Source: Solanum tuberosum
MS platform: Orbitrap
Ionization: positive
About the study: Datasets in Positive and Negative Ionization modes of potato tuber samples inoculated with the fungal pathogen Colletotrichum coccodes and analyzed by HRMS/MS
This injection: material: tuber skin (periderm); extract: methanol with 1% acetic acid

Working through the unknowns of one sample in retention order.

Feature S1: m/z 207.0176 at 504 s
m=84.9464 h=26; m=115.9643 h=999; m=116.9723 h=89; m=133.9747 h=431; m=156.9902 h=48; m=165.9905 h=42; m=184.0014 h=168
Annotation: Likely inorganic or metal-containing ion. A better scan would help confirm this.

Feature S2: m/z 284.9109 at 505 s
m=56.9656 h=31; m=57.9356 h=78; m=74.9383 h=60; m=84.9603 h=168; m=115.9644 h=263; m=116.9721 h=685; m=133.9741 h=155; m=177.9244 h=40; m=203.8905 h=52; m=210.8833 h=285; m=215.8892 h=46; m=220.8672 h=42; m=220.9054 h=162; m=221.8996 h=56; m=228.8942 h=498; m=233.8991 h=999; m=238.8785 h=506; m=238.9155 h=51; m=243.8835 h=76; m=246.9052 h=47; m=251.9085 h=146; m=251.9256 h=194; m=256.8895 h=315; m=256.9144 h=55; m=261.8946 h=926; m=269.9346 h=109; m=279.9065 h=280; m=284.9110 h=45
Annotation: Likely inorganic or metal-containing ion.

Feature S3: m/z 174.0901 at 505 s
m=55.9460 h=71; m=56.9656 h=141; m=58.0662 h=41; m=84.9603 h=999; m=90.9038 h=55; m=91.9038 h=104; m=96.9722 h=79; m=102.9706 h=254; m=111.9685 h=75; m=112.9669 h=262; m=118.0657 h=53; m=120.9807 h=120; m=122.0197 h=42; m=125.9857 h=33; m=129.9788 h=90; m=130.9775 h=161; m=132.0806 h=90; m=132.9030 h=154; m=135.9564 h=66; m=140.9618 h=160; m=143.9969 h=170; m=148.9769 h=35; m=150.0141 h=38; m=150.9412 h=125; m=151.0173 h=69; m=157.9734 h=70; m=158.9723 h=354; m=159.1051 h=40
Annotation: Fragments with one fitting formula: 132.0806 C9H10N+, 118.0657 C8H8N+. Formula: undetermined. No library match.
